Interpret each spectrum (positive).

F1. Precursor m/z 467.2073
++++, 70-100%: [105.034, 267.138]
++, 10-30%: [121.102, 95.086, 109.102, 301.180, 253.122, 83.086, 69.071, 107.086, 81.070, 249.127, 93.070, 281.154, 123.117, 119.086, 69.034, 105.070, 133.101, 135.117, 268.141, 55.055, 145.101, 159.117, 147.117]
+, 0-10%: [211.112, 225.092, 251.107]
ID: Small ions: 159.117 C12H15+, 145.101 C11H13+, 119.086 C9H11+, 109.102 C8H13+, 107.086 C8H11+, 105.070 C8H9+, 95.086 C7H11+, 93.070 C7H9+, 83.086 C6H11+, 81.070 C6H9+, 69.071 C5H9+, 69.034 C4H5O+, 55.055 C4H7+. Formula: undetermined. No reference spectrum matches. Elutes at 5.6 min.

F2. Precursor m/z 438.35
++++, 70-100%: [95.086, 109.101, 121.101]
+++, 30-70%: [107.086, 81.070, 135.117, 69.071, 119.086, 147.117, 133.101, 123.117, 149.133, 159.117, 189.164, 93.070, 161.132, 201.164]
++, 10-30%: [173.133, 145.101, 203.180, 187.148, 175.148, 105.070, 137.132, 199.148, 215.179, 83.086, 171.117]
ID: Small ions: 173.133 C13H17+, 171.117 C13H15+, 161.132 C12H17+, 159.117 C12H15+, 149.133 C11H17+, 145.101 C11H13+, 137.132 C10H17+, 119.086 C9H11+, 109.101 C8H13+, 107.086 C8H11+, 105.070 C8H9+, 95.086 C7H11+, 93.070 C7H9+, 83.086 C6H11+, 81.070 C6H9+, 69.071 C5H9+. Formula: undetermined. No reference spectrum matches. Elutes at 5.6 min.

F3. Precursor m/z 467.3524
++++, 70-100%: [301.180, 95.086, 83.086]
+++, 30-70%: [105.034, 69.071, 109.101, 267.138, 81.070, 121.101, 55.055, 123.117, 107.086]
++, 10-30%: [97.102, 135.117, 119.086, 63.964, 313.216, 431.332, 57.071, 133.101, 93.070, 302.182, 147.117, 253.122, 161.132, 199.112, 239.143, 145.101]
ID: Small ions: 161.132 C12H17+, 145.101 C11H13+, 119.086 C9H11+, 109.101 C8H13+, 107.086 C8H11+, 97.102 C7H13+, 95.086 C7H11+, 93.070 C7H9+, 83.086 C6H11+, 81.070 C6H9+, 69.071 C5H9+, 57.071 C4H9+, 55.055 C4H7+. Formula: undetermined. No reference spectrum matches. Elutes at 5.6 min.

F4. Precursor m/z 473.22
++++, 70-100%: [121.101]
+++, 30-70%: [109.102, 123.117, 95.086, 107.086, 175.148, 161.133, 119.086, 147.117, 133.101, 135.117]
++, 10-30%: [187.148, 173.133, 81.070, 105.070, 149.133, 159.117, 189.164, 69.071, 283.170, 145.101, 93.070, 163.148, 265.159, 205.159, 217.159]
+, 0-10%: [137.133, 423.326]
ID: Small ions: 173.133 C13H17+, 163.148 C12H19+, 161.133 C12H17+, 159.117 C12H15+, 149.133 C11H17+, 145.101 C11H13+, 137.133 C10H17+, 119.086 C9H11+, 109.102 C8H13+, 107.086 C8H11+, 105.070 C8H9+, 95.086 C7H11+, 93.070 C7H9+, 81.070 C6H9+, 69.071 C5H9+. Formula: undetermined. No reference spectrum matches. Elutes at 5.6 min.

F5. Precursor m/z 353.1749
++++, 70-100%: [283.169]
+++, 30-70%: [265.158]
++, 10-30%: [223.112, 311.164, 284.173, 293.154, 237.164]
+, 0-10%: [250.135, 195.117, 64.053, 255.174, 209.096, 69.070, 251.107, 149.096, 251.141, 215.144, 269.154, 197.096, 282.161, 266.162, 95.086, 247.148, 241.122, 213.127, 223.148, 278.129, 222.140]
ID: Small ions: 69.070 C5H9+. Formula: undetermined. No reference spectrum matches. Elutes at 5.6 min.

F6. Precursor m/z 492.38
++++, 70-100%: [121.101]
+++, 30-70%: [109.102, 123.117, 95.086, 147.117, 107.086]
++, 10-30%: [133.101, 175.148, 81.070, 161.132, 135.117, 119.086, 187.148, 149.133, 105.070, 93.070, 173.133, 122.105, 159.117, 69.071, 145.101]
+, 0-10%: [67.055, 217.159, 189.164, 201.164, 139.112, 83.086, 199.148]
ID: Small ions: 173.133 C13H17+, 161.132 C12H17+, 159.117 C12H15+, 149.133 C11H17+, 145.101 C11H13+, 119.086 C9H11+, 109.102 C8H13+, 107.086 C8H11+, 105.070 C8H9+, 95.086 C7H11+, 93.070 C7H9+, 83.086 C6H11+, 81.070 C6H9+, 69.071 C5H9+, 67.055 C5H7+. Formula: undetermined. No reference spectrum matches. Elutes at 5.7 min.

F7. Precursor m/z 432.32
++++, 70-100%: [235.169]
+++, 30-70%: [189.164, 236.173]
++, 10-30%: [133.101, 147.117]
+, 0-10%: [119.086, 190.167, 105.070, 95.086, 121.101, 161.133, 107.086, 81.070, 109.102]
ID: Small ions: 119.086 C9H11+, 105.070 C8H9+. Formula: undetermined. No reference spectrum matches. Elutes at 5.7 min.

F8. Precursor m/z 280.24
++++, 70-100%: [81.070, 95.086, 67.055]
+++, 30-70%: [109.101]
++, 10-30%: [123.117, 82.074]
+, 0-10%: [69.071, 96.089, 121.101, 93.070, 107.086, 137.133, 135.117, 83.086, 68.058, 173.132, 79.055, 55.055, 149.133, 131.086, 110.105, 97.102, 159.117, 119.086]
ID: Small ions: 149.133 C11H17+, 137.133 C10H17+, 109.101 C8H13+, 107.086 C8H11+, 95.086 C7H11+, 93.070 C7H9+, 83.086 C6H11+, 81.070 C6H9+, 79.055 C6H7+, 69.071 C5H9+, 67.055 C5H7+, 55.055 C4H7+. Formula: undetermined. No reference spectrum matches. Elutes at 5.7 min.

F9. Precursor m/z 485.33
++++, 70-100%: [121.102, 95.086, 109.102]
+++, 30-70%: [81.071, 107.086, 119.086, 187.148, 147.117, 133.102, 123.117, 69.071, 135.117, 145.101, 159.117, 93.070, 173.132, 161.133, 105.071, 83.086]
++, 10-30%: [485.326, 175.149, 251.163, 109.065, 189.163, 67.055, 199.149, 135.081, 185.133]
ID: Small ions: 173.132 C13H17+, 161.133 C12H17+, 159.117 C12H15+, 145.101 C11H13+, 119.086 C9H11+, 109.102 C8H13+, 109.065 C7H9O+, 107.086 C8H11+, 105.071 C8H9+, 95.086 C7H11+, 93.070 C7H9+, 83.086 C6H11+, 81.071 C6H9+, 69.071 C5H9+, 67.055 C5H7+. Formula: undetermined. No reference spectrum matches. Elutes at 5.7 min.

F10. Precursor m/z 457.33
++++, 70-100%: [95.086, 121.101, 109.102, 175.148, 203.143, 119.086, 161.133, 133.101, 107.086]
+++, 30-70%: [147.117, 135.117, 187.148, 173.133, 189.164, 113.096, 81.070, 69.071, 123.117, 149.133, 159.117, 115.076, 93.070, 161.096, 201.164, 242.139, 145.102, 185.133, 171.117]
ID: Small ions: 173.133 C13H17+, 171.117 C13H15+, 161.133 C12H17+, 159.117 C12H15+, 149.133 C11H17+, 145.102 C11H13+, 119.086 C9H11+, 115.076 C6H11O2+, 113.096 C7H13O+, 109.102 C8H13+, 107.086 C8H11+, 95.086 C7H11+, 93.070 C7H9+, 81.070 C6H9+, 69.071 C5H9+. Formula: undetermined. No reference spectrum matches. Elutes at 5.7 min.

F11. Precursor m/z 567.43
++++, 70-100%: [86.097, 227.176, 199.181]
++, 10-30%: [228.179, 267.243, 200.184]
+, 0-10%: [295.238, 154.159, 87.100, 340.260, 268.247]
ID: Tentatively Viscumamide, CCC(C)C1NC(=O)C(CC(C)C)NC(=O)C(C(C)CC)NC(=O)C(CC(C)C)NC(=O)C(CC(C)C)NC1=O or a related isomer (C30H55N5O5, [M+H]+). Class: Carboxylic acids and derivatives. The selected precursor is its M+1 isotope peak. (p = 0.50). Elutes at 5.7 min.

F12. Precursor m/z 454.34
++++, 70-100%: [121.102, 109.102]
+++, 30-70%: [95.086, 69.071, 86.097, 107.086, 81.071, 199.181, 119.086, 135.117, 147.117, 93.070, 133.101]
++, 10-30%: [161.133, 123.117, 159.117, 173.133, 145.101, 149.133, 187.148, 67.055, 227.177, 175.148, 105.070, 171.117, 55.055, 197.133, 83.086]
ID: Small ions: 173.133 C13H17+, 171.117 C13H15+, 161.133 C12H17+, 159.117 C12H15+, 149.133 C11H17+, 145.101 C11H13+, 119.086 C9H11+, 109.102 C8H13+, 107.086 C8H11+, 105.070 C8H9+, 95.086 C7H11+, 93.070 C7H9+, 86.097 C5H12N+, 83.086 C6H11+, 81.071 C6H9+, 69.071 C5H9+, 67.055 C5H7+, 55.055 C4H7+. Possible markers: 86.097 (leucine or isoleucine immonium). Formula: undetermined. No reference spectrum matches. Elutes at 5.7 min.

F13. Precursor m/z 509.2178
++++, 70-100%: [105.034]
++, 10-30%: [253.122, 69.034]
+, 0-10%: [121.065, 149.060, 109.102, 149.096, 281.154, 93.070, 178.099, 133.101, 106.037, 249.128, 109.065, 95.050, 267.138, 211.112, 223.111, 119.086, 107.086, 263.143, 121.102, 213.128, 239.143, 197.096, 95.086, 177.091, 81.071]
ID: Small ions: 149.096 C10H13O+, 121.065 C8H9O+, 109.102 C8H13+, 93.070 C7H9+, 69.034 C4H5O+. Formula: undetermined. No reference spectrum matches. Elutes at 5.7 min.

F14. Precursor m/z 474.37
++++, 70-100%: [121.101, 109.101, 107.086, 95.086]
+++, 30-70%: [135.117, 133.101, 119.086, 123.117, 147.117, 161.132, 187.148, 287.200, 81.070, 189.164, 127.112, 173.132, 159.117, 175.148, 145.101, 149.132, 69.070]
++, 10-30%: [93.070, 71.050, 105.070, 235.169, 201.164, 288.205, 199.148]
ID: Small ions: 173.132 C13H17+, 161.132 C12H17+, 159.117 C12H15+, 149.132 C11H17+, 145.101 C11H13+, 127.112 C8H15O+, 119.086 C9H11+, 109.101 C8H13+, 107.086 C8H11+, 105.070 C8H9+, 95.086 C7H11+, 93.070 C7H9+, 81.070 C6H9+, 71.050 C4H7O+, 69.070 C5H9+. Formula: undetermined. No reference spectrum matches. Elutes at 5.8 min.

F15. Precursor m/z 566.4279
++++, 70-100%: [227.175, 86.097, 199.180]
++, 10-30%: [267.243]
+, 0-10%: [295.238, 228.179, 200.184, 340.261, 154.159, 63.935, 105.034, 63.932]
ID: Small ions: 154.159 C10H20N+, 86.097 C5H12N+. Possible markers: 86.097 (leucine or isoleucine immonium). Formula: undetermined. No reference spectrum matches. Elutes at 5.8 min.

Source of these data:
Organism: Euphorbiaceae
Mass spectrometer: Q-Exactive Plus
Preparation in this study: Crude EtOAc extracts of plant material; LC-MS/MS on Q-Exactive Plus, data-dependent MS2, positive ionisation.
Material: plant crude extract
Extract: ethyl acetate
Method: Q-Exactive Plus, ddMS2, positive mode
Setting: New Caledonia
Study: New Caledonian Euphorbiaceae part2
